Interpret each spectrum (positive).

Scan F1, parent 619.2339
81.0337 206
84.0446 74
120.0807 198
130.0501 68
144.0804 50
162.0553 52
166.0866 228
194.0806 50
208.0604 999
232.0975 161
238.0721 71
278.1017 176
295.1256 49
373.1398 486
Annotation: By mass alone: 120.0807 C8H10N+, 84.0446 C4H6NO+, 81.0337 C5H5O+. No confident formula. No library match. Eluted at 1.2 min.

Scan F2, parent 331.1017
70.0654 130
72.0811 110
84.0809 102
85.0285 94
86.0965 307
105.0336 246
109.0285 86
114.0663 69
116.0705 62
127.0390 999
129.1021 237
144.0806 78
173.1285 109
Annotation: By mass alone: 86.0965 C5H12N+, 72.0811 C4H10N+, 70.0654 C4H8N+. No confident formula. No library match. Eluted at 1.2 min.

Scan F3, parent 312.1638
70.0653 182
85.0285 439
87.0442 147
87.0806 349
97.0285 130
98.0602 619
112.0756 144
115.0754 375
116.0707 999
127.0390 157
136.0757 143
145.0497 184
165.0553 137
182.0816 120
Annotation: Ranked ion formulas (unconfirmed): C12H26NO8+ 0.51. Under C12H26NO8+: fragments: 115.0754 C6H11O2+, 87.0806 C5H11O+, 85.0285 C4H5O2+. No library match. Eluted at 1.2 min.

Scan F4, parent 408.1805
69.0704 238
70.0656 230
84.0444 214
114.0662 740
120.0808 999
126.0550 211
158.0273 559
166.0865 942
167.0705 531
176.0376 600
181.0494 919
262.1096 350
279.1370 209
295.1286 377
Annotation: Neutral losses: C5H7NO3 to 279.1370. By mass alone: 120.0808 C8H10N+, 114.0662 C4H8N3O+, 69.0704 C5H9+. Ranked ion formulas (unconfirmed): C16H30N3O7S+ 0.13. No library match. Eluted at 1.3 min.

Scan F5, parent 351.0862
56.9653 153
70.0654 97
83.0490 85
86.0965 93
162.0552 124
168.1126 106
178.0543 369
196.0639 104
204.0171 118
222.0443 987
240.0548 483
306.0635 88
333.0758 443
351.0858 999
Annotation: Neutral losses: H2O to 333.0758, C5H7NO3 to 222.0443. By mass alone: 86.0965 C5H12N+, 70.0654 C4H8N+. Ranked ion formulas (unconfirmed): C12H19N2O8S+ 0.27. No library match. Eluted at 1.3 min.

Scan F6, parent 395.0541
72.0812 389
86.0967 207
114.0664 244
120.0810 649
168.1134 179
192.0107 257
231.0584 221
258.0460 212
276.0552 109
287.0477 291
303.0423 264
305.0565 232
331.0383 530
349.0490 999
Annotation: Neutral losses: CH2O2 to 349.0490, CH2O2 + H2O to 331.0383. Ranked ion formulas (unconfirmed): C16H15N2O8S+ 0.87. If right, neutral C16H14N2O8S, [M+H]+. Under C16H15N2O8S+: main product ions: 349.0490 C15H13N2O6S+, 331.0383 C15H11N2O5S+, 287.0477 C14H11N2O3S+, 120.0810 C8H10N+. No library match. Eluted at 1.3 min.

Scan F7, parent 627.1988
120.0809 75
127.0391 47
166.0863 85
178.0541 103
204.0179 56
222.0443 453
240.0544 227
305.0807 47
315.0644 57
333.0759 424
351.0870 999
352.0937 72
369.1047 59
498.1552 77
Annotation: By mass alone: 120.0809 C8H10N+. Ranked ion formulas (unconfirmed): C20H40N2O18P+ 0.09. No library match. Eluted at 1.3 min.

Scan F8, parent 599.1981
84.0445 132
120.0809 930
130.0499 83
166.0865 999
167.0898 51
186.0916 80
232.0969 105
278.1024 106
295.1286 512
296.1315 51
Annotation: By mass alone: 130.0499 C5H8NO3+, 120.0809 C8H10N+, 84.0445 C4H6NO+. No confident formula. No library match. Eluted at 1.3 min.

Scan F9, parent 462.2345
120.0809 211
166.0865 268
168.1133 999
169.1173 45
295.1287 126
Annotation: Tentatively Glycyl-phenylalanine, NCC(=O)NC(Cc1ccccc1)C(=O)O or a related isomer (C11H14N2O3, [2M+NH4]+). Another ion of the same compound would help confirm this. Eluted at 1.3 min.

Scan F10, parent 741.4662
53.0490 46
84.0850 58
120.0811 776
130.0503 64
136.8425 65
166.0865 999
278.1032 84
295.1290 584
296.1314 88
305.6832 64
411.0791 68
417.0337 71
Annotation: By mass alone: 130.0503 C5H8NO3+, 120.0811 C8H10N+. No confident formula. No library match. Eluted at 1.3 min.

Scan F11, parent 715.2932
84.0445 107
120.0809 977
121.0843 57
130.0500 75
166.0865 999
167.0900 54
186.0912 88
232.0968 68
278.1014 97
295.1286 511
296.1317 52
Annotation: By mass alone: 130.0500 C5H8NO3+, 120.0809 C8H10N+, 84.0445 C4H6NO+. No confident formula. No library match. Eluted at 1.3 min.

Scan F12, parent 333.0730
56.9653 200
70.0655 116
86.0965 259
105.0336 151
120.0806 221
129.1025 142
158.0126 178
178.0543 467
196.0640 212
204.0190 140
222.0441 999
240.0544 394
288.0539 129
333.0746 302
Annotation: By mass alone: 129.1025 C6H13N2O+, 120.0806 C8H10N+, 86.0965 C5H12N+. No confident formula. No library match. Eluted at 1.4 min.

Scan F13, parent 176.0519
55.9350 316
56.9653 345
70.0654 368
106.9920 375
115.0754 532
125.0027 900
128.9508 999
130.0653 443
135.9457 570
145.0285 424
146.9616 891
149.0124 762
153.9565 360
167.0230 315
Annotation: By mass alone: 130.0653 C9H8N+. No confident formula. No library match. Eluted at 1.4 min.

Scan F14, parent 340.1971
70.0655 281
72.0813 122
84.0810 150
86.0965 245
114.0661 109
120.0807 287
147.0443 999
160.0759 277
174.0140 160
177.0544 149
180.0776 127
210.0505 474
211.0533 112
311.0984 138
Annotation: By mass alone: 120.0807 C8H10N+, 86.0965 C5H12N+, 70.0655 C4H8N+. No confident formula. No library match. Eluted at 1.4 min.

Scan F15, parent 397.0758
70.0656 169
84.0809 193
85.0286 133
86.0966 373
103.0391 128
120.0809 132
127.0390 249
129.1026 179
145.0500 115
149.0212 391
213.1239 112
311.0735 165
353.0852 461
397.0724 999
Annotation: Neutral losses: CO2 to 353.0852. By mass alone: 129.1026 C6H13N2O+, 86.0966 C5H12N+, 84.0809 C5H10N+. Ranked ion formulas (unconfirmed): C11H18N4O10P+ 0.45. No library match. Eluted at 1.4 min.

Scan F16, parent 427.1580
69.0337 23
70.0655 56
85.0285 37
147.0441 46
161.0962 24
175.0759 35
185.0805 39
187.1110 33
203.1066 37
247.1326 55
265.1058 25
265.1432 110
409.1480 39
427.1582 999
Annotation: Neutral losses: H2O to 409.1480, C6H10O5 to 265.1058. Best ion formula, uncertain: C16H23N6O8+. This spectrum alone may not be enough to confirm it. Eluted at 1.4 min.
Possible structures for C16H22N6O8 [M+H]+ (probability): CC(O)C(NC(=O)N(C)c1ncnc2c1ncn2C1OC(CO)C(O)C1O)C(=O)O, p=23%; other, p=77%

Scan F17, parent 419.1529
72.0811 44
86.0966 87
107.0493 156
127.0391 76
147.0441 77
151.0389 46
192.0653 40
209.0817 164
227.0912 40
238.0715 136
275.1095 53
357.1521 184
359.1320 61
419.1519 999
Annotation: Neutral losses: C2H4O2 to 359.1320. By mass alone: 127.0391 C6H7O3+, 107.0493 C7H7O+, 86.0966 C5H12N+. No confident formula. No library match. Eluted at 1.4 min.

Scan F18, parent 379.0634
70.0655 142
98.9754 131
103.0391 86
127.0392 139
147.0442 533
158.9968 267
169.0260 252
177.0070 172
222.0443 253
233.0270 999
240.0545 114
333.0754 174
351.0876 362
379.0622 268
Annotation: By mass alone: 127.0392 C6H7O3+, 103.0391 C4H7O3+, 70.0655 C4H8N+. No confident formula. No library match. Eluted at 1.4 min.

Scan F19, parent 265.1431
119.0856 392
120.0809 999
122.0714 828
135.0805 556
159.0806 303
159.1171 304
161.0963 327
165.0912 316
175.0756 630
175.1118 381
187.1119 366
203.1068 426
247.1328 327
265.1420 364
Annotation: Neutral losses: H2O to 247.1328, C6H10O4 to 119.0856. By mass alone: 135.0805 C9H11O+, 120.0809 C8H10N+, 119.0856 C9H11+. No confident formula. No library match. Eluted at 1.4 min.

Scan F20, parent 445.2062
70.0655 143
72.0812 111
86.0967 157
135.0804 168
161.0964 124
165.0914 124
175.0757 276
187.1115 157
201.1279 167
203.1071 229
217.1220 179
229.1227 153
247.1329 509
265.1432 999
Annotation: Neutral losses: C6H12O6 to 265.1432. By mass alone: 86.0967 C5H12N+, 72.0812 C4H10N+, 70.0655 C4H8N+. No confident formula. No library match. Eluted at 1.4 min.

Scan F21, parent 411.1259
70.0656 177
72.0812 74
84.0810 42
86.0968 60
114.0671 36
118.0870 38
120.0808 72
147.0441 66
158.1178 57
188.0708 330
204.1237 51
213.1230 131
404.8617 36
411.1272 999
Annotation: By mass alone: 120.0808 C8H10N+, 72.0812 C4H10N+, 70.0656 C4H8N+. Ranked ion formulas (unconfirmed): C14H23N2O12+ 0.12. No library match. Eluted at 1.4 min.

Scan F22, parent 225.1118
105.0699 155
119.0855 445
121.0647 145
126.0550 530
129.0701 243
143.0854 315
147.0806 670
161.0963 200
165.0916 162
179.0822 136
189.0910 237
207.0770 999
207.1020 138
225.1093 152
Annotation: Neutral losses: H2O to 207.1020, 2 H2O to 189.0910, C2H4O2 to 165.0916, CH2O2 + H2O to 161.0963. Main product ions: 147.0806 C10H11O+, 143.0854 C11H11+, 119.0855 C9H11+. Ion C12H17O4+, likely [M+H]+ of C12H16O4; structure open. Eluted at 1.5 min.

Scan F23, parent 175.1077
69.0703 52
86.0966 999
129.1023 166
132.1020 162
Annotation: Neutral losses: HNCO to 132.1020, CH2O2 to 129.1023. Peaks explained: 129.1023 C6H13N2O+, 86.0966 C5H12N+. Tentatively 2-(carbamoylamino)-3-methylpentanoic acid, CCC(C)C(NC(N)=O)C(=O)O or a related isomer (C7H14N2O3, [M+H]+). Likely class: Carboxylic acids and derivatives. Eluted at 1.5 min.
Possible structures for C7H14N2O3 [M+H]+ (probability): 2-(carbamoylamino)-3-methylpentanoic acid, CCC(C)C(NC(N)=O)C(=O)O, p=40%; CC(C)CC(NC(N)=O)C(=O)O, p=4%; other, p=56%

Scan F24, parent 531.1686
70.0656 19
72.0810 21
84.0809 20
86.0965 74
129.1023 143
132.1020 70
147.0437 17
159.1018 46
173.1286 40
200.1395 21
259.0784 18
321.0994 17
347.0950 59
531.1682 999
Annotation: By mass alone: 159.1018 C8H15O3+, 132.1020 C6H14NO2+, 86.0965 C5H12N+. No confident formula. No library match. Eluted at 1.5 min.

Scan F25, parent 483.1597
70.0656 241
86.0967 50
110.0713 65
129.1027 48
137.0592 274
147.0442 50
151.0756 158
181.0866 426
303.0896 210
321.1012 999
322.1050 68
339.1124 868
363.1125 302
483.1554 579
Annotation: By mass alone: 110.0713 C5H8N3+, 70.0656 C4H8N+. No confident formula. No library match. Eluted at 1.5 min.

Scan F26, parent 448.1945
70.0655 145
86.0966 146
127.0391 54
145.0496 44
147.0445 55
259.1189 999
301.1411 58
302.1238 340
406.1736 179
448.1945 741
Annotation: Fragments: 406.1736 C18H24N5O6+, 302.1238 C14H16N5O3+, 86.0966 C5H12N+, 70.0655 C4H8N+. Best ion formula, uncertain: C19H26N7O6+. Likely class: Carboxylic acids and derivatives. Eluted at 1.5 min.
Possible structures for C19H25N7O6 [M+H]+ (probability): NC1=NC2NCC(CNc3ccc(C(=O)NC(CCC(=O)O)C(=O)O)cc3)NC2C(=O)N1, p=33%; other, p=67%

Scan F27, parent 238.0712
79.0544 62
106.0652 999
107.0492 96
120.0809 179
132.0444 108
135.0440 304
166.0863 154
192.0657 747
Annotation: Neutral losses: CH2O2 to 192.0657. Main product ions: 192.0657 C10H10NO3+, 166.0863 C9H12NO2+, 135.0440 C8H7O2+, 132.0444 C8H6NO+, 120.0809 C8H10N+, 106.0652 C7H8N+. Likely 3-[[carboxy(phenyl)methyl]amino]-3-oxopropanoic acid, O=C(O)CC(=O)NC(C(=O)O)c1ccccc1 (C11H11NO5, [M+H]+). Likely class: Carboxylic acids and derivatives. Eluted at 1.5 min.
Possible structures for C11H11NO5 [M+H]+ (probability): 3-[[carboxy(phenyl)methyl]amino]-3-oxopropanoic acid, O=C(O)CC(=O)NC(C(=O)O)c1ccccc1, p=71%; other, p=29%

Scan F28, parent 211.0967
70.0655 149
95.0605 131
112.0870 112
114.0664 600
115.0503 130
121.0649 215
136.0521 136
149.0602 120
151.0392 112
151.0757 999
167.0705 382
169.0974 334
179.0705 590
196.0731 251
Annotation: Neutral losses: CH4O to 179.0705, C2H4O2 to 151.0757. By mass alone: 169.0974 C8H13N2O2+, 121.0649 C8H9O+, 70.0655 C4H8N+. No confident formula. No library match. Eluted at 1.5 min.

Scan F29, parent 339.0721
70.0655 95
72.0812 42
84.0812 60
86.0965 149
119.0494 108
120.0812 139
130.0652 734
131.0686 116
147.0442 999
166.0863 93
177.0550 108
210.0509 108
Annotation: By mass alone: 130.0652 C9H8N+, 120.0812 C8H10N+, 86.0965 C5H12N+. No confident formula. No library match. Eluted at 1.5 min.
